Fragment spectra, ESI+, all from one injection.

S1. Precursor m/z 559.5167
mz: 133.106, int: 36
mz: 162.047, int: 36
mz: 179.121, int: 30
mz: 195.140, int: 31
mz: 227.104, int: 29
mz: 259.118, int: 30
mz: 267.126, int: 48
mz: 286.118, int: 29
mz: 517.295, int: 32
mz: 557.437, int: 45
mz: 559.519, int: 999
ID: The ion is C34H68N2NaO2+. This ion alone may not settle the call. Observed at 10.5 min.

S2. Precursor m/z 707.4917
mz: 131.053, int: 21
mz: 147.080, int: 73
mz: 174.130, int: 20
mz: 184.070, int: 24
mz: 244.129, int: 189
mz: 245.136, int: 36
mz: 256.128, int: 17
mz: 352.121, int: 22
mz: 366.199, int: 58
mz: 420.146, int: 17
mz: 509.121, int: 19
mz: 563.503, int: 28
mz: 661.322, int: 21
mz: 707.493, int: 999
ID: Best ion formula, uncertain: C35H72NaO12+. This ion alone may not settle the call. Confidence 0.71. Observed at 9.4 min.
Peaks: 707.493 C35H72NaO12+ precursor | 245.136 C10H22NaO5+ | 147.080 C10H11O+

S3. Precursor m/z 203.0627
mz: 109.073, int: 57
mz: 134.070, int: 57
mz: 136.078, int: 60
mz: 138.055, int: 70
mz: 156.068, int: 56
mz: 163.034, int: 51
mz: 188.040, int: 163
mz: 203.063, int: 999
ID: The ion is C11H11N2S+. This scan alone may not settle the call. Observed at 10.7 min.

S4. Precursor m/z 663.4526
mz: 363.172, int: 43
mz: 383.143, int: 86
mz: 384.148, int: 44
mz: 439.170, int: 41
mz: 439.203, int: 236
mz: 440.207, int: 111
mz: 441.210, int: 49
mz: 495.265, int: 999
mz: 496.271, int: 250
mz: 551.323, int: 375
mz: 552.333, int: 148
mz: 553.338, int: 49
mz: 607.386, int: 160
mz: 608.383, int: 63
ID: [M+H]+ of C42H63O4P, probably Tris(2,4-di-tert-butylphenyl)phosphate, CC(C)(C)c1ccc(OP(=O)(Oc2ccc(C(C)(C)C)cc2C(C)(C)C)Oc2ccc(C(C)(C)C)cc2C(C)(C)C)c(C(C)(C)C)c1. Confidence 0.83. Observed at 10.0 min.
Peaks: 495.265 C30H40O4P+ | 439.203 C26H32O4P+ | 383.143 C22H24O4P+
Ranked candidates for C42H63O4P [M+H]+: Tris(2,4-di-tert-butylphenyl)phosphate, CC(C)(C)c1ccc(OP(=O)(Oc2ccc(C(C)(C)C)cc2C(C)(C)C)Oc2ccc(C(C)(C)C)cc2C(C)(C)C)c(C(C)(C)C)c1, p=83% | other, p=17%

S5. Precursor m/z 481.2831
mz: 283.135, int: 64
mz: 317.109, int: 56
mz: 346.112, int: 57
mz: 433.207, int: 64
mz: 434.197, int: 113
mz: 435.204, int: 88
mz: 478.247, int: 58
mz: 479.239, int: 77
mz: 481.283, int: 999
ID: The ion is C28H43NaO3P+. This ion alone may not settle the call. Observed at 10.7 min.

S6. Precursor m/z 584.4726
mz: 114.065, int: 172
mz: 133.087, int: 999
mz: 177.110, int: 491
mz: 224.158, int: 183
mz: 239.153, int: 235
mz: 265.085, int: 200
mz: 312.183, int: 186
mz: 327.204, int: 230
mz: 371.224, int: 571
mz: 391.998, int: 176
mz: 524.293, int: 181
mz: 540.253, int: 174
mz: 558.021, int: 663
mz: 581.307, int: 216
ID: Best ion formula, uncertain: C30H66NO9+. Observed at 9.9 min.

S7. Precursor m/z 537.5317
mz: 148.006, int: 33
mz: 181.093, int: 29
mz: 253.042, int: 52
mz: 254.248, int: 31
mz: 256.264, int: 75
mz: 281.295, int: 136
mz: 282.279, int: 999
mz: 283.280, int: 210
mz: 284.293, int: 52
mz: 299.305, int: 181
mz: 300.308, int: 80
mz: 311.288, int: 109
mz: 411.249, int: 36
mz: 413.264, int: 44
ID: Likely formula C34H68N2O2 ([M+H]+, ion C34H69N2O2+). This scan alone may not settle the call. Confidence 0.71. Observed at 10.5 min.
Peaks: 299.305 C18H39N2O+ | 282.279 C18H36NO+ | 281.295 C18H37N2+ | 256.264 C16H34NO+
Ranked candidates for C34H68N2O2 [M+H]+: N-[2-(hexadecanoylamino)ethyl]hexadecanamide, CCCCCCCCCCCCCCCC(=O)NCCNC(=O)CCCCCCCCCCCCCCC, p=28% | other, p=72%

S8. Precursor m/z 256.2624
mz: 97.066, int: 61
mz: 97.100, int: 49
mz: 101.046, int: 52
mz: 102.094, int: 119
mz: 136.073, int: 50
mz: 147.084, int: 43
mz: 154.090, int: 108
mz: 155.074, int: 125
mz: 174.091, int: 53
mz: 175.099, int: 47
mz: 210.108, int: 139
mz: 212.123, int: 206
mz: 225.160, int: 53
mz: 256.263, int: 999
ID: Best ion formula, uncertain: C16H34NO+. This scan alone may not settle the call. Observed at 10.1 min.

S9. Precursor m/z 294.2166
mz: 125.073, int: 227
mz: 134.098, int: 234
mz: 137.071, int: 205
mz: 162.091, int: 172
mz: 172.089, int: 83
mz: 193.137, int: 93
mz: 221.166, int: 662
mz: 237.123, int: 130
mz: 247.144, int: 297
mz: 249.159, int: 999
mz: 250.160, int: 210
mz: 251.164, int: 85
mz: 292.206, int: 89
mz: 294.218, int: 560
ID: Neutral losses: C2H7N to 249.159. Ranked ion formulas (unconfirmed): C16H28N3O2+ 0.16. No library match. Observed at 10.5 min.

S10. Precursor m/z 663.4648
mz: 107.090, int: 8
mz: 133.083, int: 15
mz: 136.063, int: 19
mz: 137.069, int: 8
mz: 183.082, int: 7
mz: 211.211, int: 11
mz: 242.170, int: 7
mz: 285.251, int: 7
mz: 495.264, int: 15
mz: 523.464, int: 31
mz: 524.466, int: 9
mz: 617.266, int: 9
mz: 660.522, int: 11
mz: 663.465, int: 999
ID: Best ion formula, uncertain: C33H68NaO11+. This ion alone may not settle the call. Observed at 9.4 min.

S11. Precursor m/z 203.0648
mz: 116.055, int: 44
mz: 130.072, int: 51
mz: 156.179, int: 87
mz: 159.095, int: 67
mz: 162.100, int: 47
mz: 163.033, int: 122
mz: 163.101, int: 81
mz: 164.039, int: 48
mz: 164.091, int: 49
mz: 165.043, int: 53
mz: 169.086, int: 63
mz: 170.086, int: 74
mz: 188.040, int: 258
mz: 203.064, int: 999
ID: The ion is C11H11N2S+. This scan alone may not settle the call. Observed at 10.3 min.

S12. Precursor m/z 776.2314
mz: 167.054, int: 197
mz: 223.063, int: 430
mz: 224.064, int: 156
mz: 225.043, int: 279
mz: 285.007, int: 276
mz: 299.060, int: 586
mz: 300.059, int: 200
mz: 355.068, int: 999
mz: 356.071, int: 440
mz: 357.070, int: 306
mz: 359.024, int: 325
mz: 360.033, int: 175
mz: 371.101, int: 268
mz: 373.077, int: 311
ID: Likely siloxane background ion. Confidence 0.95. Observed at 11.1 min.

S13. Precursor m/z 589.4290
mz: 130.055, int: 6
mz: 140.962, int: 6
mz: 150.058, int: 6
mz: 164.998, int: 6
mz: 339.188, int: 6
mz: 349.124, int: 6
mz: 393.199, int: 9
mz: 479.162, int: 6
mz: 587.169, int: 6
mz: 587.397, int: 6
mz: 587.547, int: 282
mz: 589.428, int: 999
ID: Best ion formula, uncertain: C30H62NaO9+. This ion alone may not settle the call. Observed at 9.8 min.

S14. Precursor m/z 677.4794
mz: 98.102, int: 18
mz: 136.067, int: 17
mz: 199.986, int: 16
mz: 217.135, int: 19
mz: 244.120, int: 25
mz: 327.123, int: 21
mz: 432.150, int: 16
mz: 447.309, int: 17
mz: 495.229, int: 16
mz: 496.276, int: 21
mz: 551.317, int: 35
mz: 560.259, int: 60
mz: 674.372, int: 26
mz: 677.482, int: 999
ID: Best ion formula, uncertain: C34H70NaO11+. This ion alone may not settle the call. Observed at 9.8 min.

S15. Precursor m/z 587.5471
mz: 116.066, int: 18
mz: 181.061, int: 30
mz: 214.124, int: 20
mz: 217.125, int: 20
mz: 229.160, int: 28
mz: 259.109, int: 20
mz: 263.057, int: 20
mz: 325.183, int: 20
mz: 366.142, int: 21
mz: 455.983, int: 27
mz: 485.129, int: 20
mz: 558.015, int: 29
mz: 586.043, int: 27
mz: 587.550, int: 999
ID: The ion is C36H72N2NaO2+. This ion alone may not settle the call. Observed at 9.8 min.

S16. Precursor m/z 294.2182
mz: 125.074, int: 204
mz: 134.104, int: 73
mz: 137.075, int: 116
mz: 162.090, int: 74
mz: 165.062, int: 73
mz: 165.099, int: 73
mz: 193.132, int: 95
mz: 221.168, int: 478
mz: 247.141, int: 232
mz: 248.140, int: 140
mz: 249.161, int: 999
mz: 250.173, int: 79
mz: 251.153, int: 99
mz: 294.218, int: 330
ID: Neutral losses: C2H7N to 249.161. No formula scored well. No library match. Observed at 10.0 min.

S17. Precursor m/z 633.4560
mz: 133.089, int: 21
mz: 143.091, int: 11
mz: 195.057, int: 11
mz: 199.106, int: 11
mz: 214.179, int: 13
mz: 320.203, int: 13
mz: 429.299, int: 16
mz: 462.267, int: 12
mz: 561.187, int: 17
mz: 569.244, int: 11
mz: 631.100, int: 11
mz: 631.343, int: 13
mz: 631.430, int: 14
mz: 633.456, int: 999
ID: Best ion formula, uncertain: C32H66NaO10+. This ion alone may not settle the call. Observed at 9.8 min.

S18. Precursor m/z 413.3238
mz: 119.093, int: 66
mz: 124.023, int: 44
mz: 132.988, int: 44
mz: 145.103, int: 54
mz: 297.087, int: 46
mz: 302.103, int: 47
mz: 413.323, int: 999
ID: Best ion formula, uncertain: C22H46NaO5+. This ion alone may not settle the call. Observed at 10.1 min.

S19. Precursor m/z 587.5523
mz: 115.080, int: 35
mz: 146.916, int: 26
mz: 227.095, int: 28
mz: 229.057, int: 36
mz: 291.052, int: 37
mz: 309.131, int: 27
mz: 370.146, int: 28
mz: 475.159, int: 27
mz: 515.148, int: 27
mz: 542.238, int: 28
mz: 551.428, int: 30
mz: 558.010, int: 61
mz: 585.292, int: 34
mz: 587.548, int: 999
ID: Best ion formula, uncertain: C36H72N2NaO2+. This ion alone may not settle the call. Observed at 10.6 min.

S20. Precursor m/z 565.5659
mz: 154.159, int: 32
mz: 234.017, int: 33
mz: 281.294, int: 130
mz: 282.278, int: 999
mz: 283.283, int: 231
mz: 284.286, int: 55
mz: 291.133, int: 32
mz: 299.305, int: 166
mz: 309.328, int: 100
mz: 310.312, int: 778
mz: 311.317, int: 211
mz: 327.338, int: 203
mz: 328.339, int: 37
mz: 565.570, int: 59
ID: Likely N-[2-(hexadecanoylamino)ethyl]octadecanamide, CCCCCCCCCCCCCCCCCC(=O)NCCNC(=O)CCCCCCCCCCCCCCC or a close isomer (C36H72N2O2, [M+H]+). Confidence 0.72. Observed at 9.9 min.
Peaks: 565.570 C36H73N2O2+ precursor | 327.338 C20H43N2O+ | 310.312 C20H40NO+ | 309.328 C20H41N2+ | 299.305 C18H39N2O+ | 282.278 C18H36NO+ | 281.294 C18H37N2+
Ranked candidates for C36H72N2O2 [M+H]+: N-[2-(hexadecanoylamino)ethyl]octadecanamide, CCCCCCCCCCCCCCCCCC(=O)NCCNC(=O)CCCCCCCCCCCCCCC, p=72% | other, p=28%

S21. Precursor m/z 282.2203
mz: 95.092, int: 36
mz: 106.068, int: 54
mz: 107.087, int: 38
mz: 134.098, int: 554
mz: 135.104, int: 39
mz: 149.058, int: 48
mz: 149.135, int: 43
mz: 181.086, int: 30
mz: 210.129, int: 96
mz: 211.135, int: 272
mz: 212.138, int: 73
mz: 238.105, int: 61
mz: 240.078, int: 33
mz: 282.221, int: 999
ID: Tentatively DBDPA, CC(C)(C)c1ccc(Nc2ccc(C(C)(C)C)cc2)cc1 (C20H27N, [M+H]+). This scan alone may not settle the call. Confidence 0.63. Observed at 9.9 min.
Peaks: 282.221 C20H28N+ precursor | 210.129 C15H16N+ (C5H12 lost) | 134.098 C9H12N+ | 107.087 C8H11+
Ranked candidates for C20H27N [M+H]+: DBDPA, CC(C)(C)c1ccc(Nc2ccc(C(C)(C)C)cc2)cc1, p=63% | N-phenyl-4-(2,4,4-trimethylpentan-2-yl)aniline, CC(C)(C)CC(C)(C)c1ccc(Nc2ccccc2)cc1, p=17% | other, p=20%

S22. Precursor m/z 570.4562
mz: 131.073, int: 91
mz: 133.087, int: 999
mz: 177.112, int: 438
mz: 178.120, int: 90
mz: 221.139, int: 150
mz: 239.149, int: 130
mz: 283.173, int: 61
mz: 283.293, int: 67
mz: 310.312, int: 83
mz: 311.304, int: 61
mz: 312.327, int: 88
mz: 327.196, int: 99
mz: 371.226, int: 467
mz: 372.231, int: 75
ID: Likely formula C29H60O9 ([M+NH4]+, ion C29H64NO9+). Confidence 0.87. Observed at 9.5 min.
Peaks: 371.226 C16H35O9+ | 312.327 C20H42NO+ | 310.312 C20H40NO+ | 239.149 C10H23O6+ | 221.139 C10H21O5+ | 177.112 C8H17O4+ | 133.087 C6H13O3+
Ranked candidates for C29H60O9 [M+NH4]+: CCCCCCCCCCCC(C)OCCOCCOCCOCCOCCOCCOCCOCCO, p=27% | CCCCCCCCCCCCCOCCOCCOCCOCCOCCOCCOCCOCCO, p=18% | other, p=55%

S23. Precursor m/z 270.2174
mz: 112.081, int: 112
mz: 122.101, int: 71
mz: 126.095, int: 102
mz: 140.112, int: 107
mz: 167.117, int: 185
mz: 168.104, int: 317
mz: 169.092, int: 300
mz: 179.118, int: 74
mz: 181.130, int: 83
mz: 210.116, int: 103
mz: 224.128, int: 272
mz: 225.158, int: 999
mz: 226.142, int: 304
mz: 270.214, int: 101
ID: Likely formula C14H27N3O2 ([M+H]+, ion C14H28N3O2+). Much of the strong signal is not assigned to this ion. Observed at 11.0 min.

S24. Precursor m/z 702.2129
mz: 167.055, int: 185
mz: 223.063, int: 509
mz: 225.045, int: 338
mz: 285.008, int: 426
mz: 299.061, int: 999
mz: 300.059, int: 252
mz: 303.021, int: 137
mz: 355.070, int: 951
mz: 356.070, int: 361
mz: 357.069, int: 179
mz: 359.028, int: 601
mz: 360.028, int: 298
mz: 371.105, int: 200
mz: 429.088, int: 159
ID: Likely siloxane background ion. Confidence 0.95. Observed at 10.6 min.

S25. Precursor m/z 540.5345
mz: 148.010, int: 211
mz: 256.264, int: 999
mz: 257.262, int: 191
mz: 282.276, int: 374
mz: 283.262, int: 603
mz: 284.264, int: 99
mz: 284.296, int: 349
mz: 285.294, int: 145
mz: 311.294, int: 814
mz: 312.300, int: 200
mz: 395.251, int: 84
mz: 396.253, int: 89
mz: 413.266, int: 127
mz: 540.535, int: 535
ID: Best ion formula, uncertain: C34H70NO3+. This spectrum alone may not be enough to confirm it. Confidence 0.65. Observed at 10.1 min.
Peaks: 540.535 C34H70NO3+ precursor | 311.294 C20H39O2+ | 284.296 C18H38NO+ | 283.262 C18H35O2+ | 256.264 C16H34NO+

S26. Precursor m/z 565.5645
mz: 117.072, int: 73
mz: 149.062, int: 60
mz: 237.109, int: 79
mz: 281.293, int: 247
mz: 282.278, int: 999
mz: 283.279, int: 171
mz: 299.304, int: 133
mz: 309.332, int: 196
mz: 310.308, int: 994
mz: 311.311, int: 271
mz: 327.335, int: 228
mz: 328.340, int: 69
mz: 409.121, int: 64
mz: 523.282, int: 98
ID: Likely N-[2-(hexadecanoylamino)ethyl]octadecanamide, CCCCCCCCCCCCCCCCCC(=O)NCCNC(=O)CCCCCCCCCCCCCCC or a close isomer (C36H72N2O2, [M+H]+). Likely class: Fatty Acyls. This scan alone may not settle the call. Confidence 0.74. Observed at 10.4 min.
Peaks: 310.308 C20H40NO+ | 299.304 C18H39N2O+ | 282.278 C18H36NO+ | 281.293 C18H37N2+
Ranked candidates for C36H72N2O2 [M+H]+: N-[2-(hexadecanoylamino)ethyl]octadecanamide, CCCCCCCCCCCCCCCCCC(=O)NCCNC(=O)CCCCCCCCCCCCCCC, p=74% | other, p=26%

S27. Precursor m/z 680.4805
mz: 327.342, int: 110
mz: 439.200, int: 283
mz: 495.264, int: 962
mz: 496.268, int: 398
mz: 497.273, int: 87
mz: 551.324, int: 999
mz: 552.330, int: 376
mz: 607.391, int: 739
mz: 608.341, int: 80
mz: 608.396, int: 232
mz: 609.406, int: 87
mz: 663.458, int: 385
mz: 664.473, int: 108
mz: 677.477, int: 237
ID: [M+NH4]+ of C42H63O4P, probably Tris(2,4-di-tert-butylphenyl)phosphate, CC(C)(C)c1ccc(OP(=O)(Oc2ccc(C(C)(C)C)cc2C(C)(C)C)Oc2ccc(C(C)(C)C)cc2C(C)(C)C)c(C(C)(C)C)c1. Likely class: Organic phosphoric acids and derivatives. Confidence 0.77. Observed at 10.0 min.
Peaks: 663.458 C42H64O4P+ (NH3 lost) | 609.406 C38H58O4P+ (C4H9N lost) | 607.391 C38H56O4P+ (C4H11N lost) | 551.324 C34H48O4P+ | 495.264 C30H40O4P+ | 439.200 C26H32O4P+
Ranked candidates for C42H63O4P [M+NH4]+: Tris(2,4-di-tert-butylphenyl)phosphate, CC(C)(C)c1ccc(OP(=O)(Oc2ccc(C(C)(C)C)cc2C(C)(C)C)Oc2ccc(C(C)(C)C)cc2C(C)(C)C)c(C(C)(C)C)c1, p=77% | other, p=23%

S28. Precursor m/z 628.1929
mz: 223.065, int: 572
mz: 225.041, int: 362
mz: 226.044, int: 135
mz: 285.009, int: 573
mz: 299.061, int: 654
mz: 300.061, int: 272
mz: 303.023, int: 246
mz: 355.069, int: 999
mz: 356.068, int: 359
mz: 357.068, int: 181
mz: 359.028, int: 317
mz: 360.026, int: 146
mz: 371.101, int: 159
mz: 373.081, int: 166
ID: Likely siloxane background ion. Confidence 0.95. Observed at 10.1 min.

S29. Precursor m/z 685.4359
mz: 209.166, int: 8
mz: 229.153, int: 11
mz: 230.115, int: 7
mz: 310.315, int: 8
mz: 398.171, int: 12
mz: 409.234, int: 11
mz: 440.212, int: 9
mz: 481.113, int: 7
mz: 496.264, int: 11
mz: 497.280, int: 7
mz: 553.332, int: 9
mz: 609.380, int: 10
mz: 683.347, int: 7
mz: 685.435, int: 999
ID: Best ion formula, uncertain: C42H63NaO4P+. This ion alone may not settle the call. Observed at 10.0 min.

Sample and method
Source: Cutibacterium acnes
Instrument: maXis
Sample metadata: medium: BHI liquid medium; treatment: monoculture; setting: anaerobic culture; strain: KPA171202; method: C18 reversed phase, ESI positive, maXis Q-TOF; material: culture supernatant XAD16 extract
Dataset: C.acnes and S.aureus BHI coculture Pos XAD
MassIVE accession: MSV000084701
